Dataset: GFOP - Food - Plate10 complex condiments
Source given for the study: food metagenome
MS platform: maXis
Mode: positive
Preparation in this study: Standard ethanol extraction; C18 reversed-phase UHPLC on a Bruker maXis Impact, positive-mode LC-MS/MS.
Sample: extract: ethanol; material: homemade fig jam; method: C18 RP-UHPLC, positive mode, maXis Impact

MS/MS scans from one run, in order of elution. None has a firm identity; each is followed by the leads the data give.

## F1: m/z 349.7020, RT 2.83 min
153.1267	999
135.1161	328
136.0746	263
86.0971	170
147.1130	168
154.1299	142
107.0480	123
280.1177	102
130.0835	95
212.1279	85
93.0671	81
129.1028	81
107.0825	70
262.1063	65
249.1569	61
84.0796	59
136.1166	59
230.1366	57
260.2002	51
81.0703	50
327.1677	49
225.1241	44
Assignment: By mass alone: 135.1161 C10H15+, 129.1028 C6H13N2O+, 86.0971 C5H12N+, 81.0703 C6H9+. Commonly read as 86.0971 (leucine or isoleucine immonium), though other structures fit. No formula scored well. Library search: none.

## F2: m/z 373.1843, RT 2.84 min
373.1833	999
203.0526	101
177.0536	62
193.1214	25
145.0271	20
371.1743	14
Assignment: Ion C16H30NaO8+, likely [M+Na]+ of C16H30O8; structure open. A better scan would help confirm this.
Peak formulas, by exact mass: 145.0271 C9H5O2+; 177.0536 C10H9O3+; 193.1214 C12H17O2+; 203.0526 C6H12NaO6+; 373.1833 precursor

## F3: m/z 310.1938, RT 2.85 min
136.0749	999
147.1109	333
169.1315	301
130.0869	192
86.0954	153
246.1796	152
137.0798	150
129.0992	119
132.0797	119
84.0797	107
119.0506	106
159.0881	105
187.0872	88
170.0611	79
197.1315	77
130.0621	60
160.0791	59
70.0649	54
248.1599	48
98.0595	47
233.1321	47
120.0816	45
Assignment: By mass alone: 132.0797 C9H10N+, 86.0954 C5H12N+, 84.0797 C5H10N+, 70.0649 C4H8N+. Commonly read as 86.0954 (leucine or isoleucine immonium), though other structures fit. No formula scored well. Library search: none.
